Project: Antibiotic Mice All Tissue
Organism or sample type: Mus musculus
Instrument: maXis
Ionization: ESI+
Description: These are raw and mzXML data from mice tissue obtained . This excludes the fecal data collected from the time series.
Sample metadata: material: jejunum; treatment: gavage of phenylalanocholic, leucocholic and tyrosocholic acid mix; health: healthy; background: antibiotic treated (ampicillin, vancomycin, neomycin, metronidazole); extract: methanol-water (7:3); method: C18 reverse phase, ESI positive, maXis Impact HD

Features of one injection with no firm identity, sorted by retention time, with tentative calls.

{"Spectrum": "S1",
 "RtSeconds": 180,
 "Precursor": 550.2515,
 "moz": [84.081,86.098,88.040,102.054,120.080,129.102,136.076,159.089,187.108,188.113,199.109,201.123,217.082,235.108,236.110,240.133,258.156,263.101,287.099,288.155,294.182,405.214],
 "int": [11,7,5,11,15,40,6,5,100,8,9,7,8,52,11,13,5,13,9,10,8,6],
 "assignment": ["C5H10N+","C5H12N+","C3H6NO2+","","C8H10N+","C6H13N2O+","C8H10NO+","","C8H15N2O3+","","C9H15N2O3+","C9H17N2O3+","C8H13N2O5+","C12H15N2O3+","","C11H18N3O3+","C10H20N5O3+","","","C12H22N3O5+","",""]}
ID: C25H36N5O9+; most likely C25H35N5O9 as [M+H]+. No structure assigned. A better scan would help confirm this.
Chance of each structure for C25H35N5O9 [M+H]+: CC(NC(=O)C1CCCN1C(=O)C(NC(=O)C(Cc1ccccc1)NC(=O)C(N)CC(=O)O)C(C)O)C(=O)O (in silico) (0.17); none of these (0.83)

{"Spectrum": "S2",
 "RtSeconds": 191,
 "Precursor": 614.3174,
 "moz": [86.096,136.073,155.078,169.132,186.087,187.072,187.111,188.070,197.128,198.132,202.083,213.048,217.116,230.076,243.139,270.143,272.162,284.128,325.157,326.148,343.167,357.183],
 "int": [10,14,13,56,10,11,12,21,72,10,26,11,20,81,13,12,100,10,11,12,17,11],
 "assignment": ["C5H12N+","","","C9H17N2O+","C7H12N3O3+","","C13H15O+","","C10H17N2O2+","","","","","","","","","","","","",""]}
ID: C26H44N7O10+; most likely C26H43N7O10 as [M+H]+. No structure assigned. A better scan would help confirm this.

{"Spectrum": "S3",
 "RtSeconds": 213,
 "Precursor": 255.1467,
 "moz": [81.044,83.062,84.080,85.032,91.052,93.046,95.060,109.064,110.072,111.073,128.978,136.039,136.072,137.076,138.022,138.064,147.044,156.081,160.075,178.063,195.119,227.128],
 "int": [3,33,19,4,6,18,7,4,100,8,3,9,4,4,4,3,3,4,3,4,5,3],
 "assignment": ["","C4H7N2+ (loss of C7H12N2O3)","C5H10N+ (loss of C6H9N3O3)","","C7H7+ (loss of C4H12N4O3)","C5H5N2+ (loss of C6H14N2O3)","C5H7N2+ (loss of C6H12N2O3)","C7H9O+ (loss of C4H10N4O2)","C5H8N3+ (loss of C6H11NO3)","","","C7H6NO2+ (loss of C4H13N3O)","C3H10N3O3+ (loss of C8H9N)","","","","","","","","",""]}
ID: C11H19N4O3+; most likely C11H18N4O3 as [M+H]+. No structure assigned.
Chance of each structure for C11H18N4O3 [M+H]+: histidyl-dl-valine, CC(C)C(NC(=O)C(N)Cc1cnc[nH]1)C(=O)O (0.09); CC(C)(C)OC(=O)NC(Cc1cnc[nH]1)C(N)=O (in silico) (0.06); valylhistidine, CC(C)C(N)C(=O)NC(Cc1cnc[nH]1)C(=O)O (0.03); none of these (0.82)

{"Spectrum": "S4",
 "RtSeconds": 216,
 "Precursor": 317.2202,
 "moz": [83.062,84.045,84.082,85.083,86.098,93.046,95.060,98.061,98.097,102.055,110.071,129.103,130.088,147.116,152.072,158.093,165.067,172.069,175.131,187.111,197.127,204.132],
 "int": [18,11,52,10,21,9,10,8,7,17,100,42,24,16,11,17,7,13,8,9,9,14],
 "assignment": ["C4H7N2+","C4H6NO+","C5H10N+","","","C5H5N2+","C5H7N2+","C5H8NO+","C6H12N+","C4H8NO2+","C5H8N3+","C6H13N2O+ (loss of C8H16N2O3)","","C11H15+ (loss of C3H14N4O4)","C8H10NO2+ (loss of C6H19N3O2)","C6H12N3O2+ (loss of C8H17NO2)","C8H9N2O2+ (loss of C6H20N2O2)","","","","C10H17N2O2+ (loss of C4H12N2O2)",""]}
ID: Best ion formula, uncertain: C14H29N4O4+.
Chance of each structure for C14H28N4O4 [M+H]+: isoleucylglycyllysine, CCC(C)C(N)C(=O)NCC(=O)NC(CCCCN)C(=O)O (0.15); glycylisoleucyllysine, CCC(C)C(NC(=O)CN)C(=O)NC(CCCCN)C(=O)O (0.09); leucylglycyllysine, CC(C)CC(N)C(=O)NCC(=O)NC(CCCCN)C(=O)O (0.05); Ile-Lys-Gly, CCC(C)C(N)C(=O)NC(CCCCN)C(=O)NCC(=O)O (0.03); none of these (0.68)

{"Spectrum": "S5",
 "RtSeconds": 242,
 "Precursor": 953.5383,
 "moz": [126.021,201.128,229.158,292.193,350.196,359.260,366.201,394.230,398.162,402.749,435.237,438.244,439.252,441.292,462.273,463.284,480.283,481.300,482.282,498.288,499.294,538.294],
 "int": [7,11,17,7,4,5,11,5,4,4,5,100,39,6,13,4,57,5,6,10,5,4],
 "assignment": ["","C14H17O+","C16H21O+","","","C23H35O3+","","","","","","","","","","","","","","","",""]}
ID: Best ion formula, uncertain: C48H73N8O12+. This ion alone may not settle the call.

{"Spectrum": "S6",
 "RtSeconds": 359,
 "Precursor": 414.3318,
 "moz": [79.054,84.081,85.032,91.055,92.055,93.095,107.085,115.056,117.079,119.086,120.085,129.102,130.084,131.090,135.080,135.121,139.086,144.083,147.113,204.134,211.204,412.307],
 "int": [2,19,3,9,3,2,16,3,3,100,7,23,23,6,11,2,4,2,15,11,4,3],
 "assignment": ["","C5H10N+","","C7H7+","","","C8H11+","","","C9H11+","","C6H13N2O+","C6H12NO2+","","C9H11O+","","C7H11N2O+","","C6H15N2O2+","C8H18N3O3+","",""]}
ID: C22H44N3O4+; most likely C22H43N3O4 as [M+H]+. No structure assigned.
Chance of each structure for C22H43N3O4 [M+H]+: CCCCCCCCCCCCCC(=O)NCC(=O)NC(CCCCN)C(=O)O (in silico) (0.19); none of these (0.81)

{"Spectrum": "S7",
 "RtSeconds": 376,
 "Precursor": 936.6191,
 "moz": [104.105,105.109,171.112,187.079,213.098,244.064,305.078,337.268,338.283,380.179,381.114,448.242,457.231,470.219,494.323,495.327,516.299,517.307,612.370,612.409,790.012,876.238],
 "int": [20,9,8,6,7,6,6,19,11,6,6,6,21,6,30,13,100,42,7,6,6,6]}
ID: Best ion formula, uncertain: C44H93N2O14P2+. The selected precursor is its M+1 isotope peak.

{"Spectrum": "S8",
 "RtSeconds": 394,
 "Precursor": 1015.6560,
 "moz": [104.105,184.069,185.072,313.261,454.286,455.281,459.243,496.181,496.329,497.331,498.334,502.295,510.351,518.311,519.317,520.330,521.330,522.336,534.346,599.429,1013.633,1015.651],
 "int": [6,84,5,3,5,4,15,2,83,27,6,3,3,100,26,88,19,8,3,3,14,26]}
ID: Best ion formula, uncertain: C48H100N2NaO14P2+. The selected precursor is its M+2 isotope peak.
